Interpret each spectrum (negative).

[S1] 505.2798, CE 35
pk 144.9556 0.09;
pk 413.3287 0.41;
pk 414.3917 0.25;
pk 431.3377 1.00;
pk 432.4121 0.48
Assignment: Ion formula probably C28H41O8-. This scan alone may not settle the call. Much of the strong signal is not assigned to this ion. RT = 4676 s

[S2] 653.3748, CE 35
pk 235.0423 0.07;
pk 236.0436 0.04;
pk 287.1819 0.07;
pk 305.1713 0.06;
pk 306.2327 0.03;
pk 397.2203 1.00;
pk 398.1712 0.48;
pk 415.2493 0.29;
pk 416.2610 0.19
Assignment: Ion formula probably C31H57O14-. This scan alone may not settle the call. Much of the strong signal is not assigned to this ion. RT = 4733 s

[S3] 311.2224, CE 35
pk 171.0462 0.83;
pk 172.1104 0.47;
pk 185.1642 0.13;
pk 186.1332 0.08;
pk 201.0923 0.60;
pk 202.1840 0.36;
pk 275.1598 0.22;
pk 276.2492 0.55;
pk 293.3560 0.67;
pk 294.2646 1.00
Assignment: Ion formula probably C18H31O4-. Much of the strong signal is not assigned to this ion. RT = 4720 s

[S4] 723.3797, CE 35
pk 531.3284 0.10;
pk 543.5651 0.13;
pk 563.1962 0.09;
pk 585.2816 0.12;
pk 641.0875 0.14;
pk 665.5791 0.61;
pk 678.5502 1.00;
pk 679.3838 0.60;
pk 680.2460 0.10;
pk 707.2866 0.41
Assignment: Ion formula probably C34H59O16-. This scan alone may not settle the call. Much of the strong signal is not assigned to this ion. RT = 4649 s

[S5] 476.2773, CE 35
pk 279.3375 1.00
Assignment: The ion is C23H43NO7P-. This scan alone may not settle the call. Much of the strong signal is not assigned to this ion. RT = 4712 s

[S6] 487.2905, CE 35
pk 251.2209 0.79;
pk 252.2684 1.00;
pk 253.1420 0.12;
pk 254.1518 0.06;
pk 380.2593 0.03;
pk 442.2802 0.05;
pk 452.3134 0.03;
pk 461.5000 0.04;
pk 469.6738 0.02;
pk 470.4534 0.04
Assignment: Ion formula probably C25H43O9-. This ion alone may not settle the call. Much of the strong signal is not assigned to this ion. RT = 4650 s

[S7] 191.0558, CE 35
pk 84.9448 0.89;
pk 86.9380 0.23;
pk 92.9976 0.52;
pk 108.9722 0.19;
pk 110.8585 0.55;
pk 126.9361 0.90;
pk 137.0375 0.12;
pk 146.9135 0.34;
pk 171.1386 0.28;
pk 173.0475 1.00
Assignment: C7H11O6-; most likely C7H12O6 as [M-H]-. No structure assigned. Much of the strong signal is not assigned to this ion. RT = 4676 s

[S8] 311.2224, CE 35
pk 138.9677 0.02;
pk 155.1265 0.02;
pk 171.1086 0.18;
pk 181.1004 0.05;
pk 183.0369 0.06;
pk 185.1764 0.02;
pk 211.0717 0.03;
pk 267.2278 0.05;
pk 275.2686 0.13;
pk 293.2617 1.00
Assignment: Ion formula probably C18H31O4-. This scan alone may not settle the call. Much of the strong signal is not assigned to this ion. RT = 4688 s

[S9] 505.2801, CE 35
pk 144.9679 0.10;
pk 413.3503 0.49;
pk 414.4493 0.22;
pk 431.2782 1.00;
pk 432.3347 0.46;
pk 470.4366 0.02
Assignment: Ion formula probably C28H41O8-. Much of the strong signal is not assigned to this ion. RT = 4681 s

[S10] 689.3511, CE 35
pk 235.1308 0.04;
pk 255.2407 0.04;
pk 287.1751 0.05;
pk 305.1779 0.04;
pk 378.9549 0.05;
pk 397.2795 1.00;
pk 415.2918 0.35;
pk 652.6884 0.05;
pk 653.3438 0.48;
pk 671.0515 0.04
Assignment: Ion formula probably C31H58ClO14-. This ion alone may not settle the call. (p = 0.68). RT = 4729 s.
Peaks:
- 397.2795: C19H41O8-

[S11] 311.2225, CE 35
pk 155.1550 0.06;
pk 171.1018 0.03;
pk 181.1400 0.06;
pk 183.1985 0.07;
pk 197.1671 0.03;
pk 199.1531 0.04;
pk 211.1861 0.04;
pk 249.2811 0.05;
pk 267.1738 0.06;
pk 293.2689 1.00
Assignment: Ion formula probably C18H31O4-. Much of the strong signal is not assigned to this ion. RT = 4652 s

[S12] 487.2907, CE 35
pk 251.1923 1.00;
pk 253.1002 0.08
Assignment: Ion formula probably C25H43O9-. This ion alone may not settle the call. Much of the strong signal is not assigned to this ion. RT = 4642 s

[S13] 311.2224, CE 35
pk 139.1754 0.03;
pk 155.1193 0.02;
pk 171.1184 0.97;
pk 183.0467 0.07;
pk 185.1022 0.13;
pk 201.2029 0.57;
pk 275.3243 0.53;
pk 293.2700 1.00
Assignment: Ion formula probably C18H31O4-. Much of the strong signal is not assigned to this ion. RT = 4728 s

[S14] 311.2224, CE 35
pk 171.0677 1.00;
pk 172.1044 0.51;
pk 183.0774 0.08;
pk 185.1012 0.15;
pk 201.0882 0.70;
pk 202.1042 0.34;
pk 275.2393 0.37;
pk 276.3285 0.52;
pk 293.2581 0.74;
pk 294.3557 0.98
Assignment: Ion formula probably C18H31O4-. Much of the strong signal is not assigned to this ion. RT = 4725 s

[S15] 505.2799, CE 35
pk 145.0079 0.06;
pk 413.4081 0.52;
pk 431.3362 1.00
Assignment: Ion formula probably C28H41O8-. Much of the strong signal is not assigned to this ion. RT = 4665 s

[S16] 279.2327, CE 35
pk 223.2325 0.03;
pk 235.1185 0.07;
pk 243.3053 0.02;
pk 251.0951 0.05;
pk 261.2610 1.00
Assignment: Ion formula probably C18H31O2-. Much of the strong signal is not assigned to this ion. RT = 4713 s

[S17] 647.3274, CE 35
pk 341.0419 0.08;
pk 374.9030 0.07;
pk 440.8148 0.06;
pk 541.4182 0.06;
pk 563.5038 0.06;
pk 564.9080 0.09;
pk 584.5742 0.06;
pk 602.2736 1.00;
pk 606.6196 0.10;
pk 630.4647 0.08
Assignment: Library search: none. Ranked ion formulas (unconfirmed): C39H46F3N2OS- 0.09. RT = 4668 s

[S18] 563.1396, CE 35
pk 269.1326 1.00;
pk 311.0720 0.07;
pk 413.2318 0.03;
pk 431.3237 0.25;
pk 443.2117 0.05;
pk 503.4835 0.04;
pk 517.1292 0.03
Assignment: Ion formula probably C26H27O14-. This scan alone may not settle the call. (p = 0.81) The spectrum may be mixed. RT = 4647 s.
Peaks:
- 269.1326: C21H17-

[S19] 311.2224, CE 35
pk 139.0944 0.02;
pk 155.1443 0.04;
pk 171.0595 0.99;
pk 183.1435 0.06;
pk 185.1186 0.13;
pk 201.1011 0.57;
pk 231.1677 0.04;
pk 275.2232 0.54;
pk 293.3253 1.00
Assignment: Ion formula probably C18H31O4-. Much of the strong signal is not assigned to this ion. RT = 4724 s

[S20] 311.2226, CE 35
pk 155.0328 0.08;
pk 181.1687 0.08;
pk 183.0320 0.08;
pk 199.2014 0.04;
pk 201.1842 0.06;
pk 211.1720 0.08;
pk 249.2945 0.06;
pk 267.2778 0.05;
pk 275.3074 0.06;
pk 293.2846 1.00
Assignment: Ion formula probably C18H31O4-. Much of the strong signal is not assigned to this ion. RT = 4649 s

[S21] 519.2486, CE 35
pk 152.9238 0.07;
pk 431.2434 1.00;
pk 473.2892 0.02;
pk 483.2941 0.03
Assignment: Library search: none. Ranked ion formulas (unconfirmed): C30H35N2O6- 0.10. The spectrum may be mixed. RT = 4643 s

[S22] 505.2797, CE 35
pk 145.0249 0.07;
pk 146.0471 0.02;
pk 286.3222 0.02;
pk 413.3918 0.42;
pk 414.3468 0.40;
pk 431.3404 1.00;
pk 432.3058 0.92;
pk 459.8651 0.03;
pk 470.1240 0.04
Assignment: Ion formula probably C28H41O8-. This scan alone may not settle the call. Much of the strong signal is not assigned to this ion. RT = 4678 s

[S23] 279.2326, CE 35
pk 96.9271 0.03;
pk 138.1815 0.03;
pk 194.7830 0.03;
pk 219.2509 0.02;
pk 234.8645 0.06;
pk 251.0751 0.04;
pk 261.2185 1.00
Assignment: Ion formula probably C18H31O2-. RT = 4716 s

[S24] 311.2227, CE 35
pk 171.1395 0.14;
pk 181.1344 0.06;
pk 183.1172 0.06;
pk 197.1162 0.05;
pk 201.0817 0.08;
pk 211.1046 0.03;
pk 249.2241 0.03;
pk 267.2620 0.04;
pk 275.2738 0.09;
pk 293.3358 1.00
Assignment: Ion formula probably C18H31O4-. Much of the strong signal is not assigned to this ion. RT = 4684 s

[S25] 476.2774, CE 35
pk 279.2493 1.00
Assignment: The ion is C23H43NO7P-. This scan alone may not settle the call. RT = 4709 s

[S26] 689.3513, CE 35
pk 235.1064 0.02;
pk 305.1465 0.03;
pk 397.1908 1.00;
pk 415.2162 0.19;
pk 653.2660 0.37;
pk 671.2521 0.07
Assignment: Ion formula probably C31H58ClO14-. This ion alone may not settle the call. RT = 4731 s

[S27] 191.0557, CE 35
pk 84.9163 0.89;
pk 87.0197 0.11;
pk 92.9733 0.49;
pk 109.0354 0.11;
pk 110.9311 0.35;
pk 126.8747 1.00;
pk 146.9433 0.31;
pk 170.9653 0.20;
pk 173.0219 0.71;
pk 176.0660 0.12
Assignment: Ion formula probably C7H11O6-. Much of the strong signal is not assigned to this ion. The spectrum may be mixed. RT = 4673 s

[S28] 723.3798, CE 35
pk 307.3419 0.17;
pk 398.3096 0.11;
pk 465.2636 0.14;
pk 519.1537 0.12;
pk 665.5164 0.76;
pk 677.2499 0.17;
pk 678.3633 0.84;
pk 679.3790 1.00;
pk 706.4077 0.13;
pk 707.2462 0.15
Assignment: Ion formula probably C34H59O16-. This scan alone may not settle the call. Much of the strong signal is not assigned to this ion. RT = 4647 s

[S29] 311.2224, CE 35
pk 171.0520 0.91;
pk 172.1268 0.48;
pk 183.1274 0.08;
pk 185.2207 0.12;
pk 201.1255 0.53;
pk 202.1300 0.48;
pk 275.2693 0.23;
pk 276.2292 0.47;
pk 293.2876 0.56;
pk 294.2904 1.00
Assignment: Ion formula probably C18H31O4-. Much of the strong signal is not assigned to this ion. RT = 4722 s

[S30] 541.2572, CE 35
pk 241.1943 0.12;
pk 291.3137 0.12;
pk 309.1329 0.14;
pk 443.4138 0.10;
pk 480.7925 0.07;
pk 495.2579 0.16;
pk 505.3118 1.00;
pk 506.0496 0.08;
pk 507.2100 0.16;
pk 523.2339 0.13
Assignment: The ion is C28H42ClO8-. This ion alone may not settle the call. Much of the strong signal is not assigned to this ion. RT = 4661 s

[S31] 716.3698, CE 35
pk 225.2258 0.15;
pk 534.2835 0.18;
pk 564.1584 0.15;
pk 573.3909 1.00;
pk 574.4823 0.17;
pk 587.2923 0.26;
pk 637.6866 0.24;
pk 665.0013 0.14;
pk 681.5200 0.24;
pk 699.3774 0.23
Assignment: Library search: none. Ranked ion formulas (unconfirmed): C35H60NO10P2- 0.12; C31H58NO17- 0.12. RT = 4735 s

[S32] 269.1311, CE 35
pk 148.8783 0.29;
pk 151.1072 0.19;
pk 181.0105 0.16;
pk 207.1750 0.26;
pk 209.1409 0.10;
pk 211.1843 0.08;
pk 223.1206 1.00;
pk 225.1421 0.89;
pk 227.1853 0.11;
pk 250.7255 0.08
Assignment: Ion formula probably C15H22ClO2-. Much of the strong signal is not assigned to this ion. RT = 4686 s

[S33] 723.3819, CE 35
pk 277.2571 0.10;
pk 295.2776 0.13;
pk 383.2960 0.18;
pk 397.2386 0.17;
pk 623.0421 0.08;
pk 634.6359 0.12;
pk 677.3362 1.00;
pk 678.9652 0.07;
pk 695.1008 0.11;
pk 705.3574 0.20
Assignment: Ion formula probably C34H59O16-. This scan alone may not settle the call. (p = 0.72). RT = 4660 s.
Peaks:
- 383.2960: C26H39O2-
- 397.2386: C25H33O4-
- 677.3362: C32H53O15-

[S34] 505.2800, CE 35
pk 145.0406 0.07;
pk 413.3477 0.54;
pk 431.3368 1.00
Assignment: The ion is C28H41O8-. This scan alone may not settle the call. Much of the strong signal is not assigned to this ion. RT = 4667 s

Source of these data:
Listed for the study as a whole: Petroselinum crispum, blank sample
Instrument: LTQ-FT (Thermo Fisher Scientific)
Run details: tissue: shoot; organism: Petroselinum crispum; treatment: cultivation shelf grown, 15N labeled; cultivar: Paramount
Dataset: LC-MS analysis of parsley
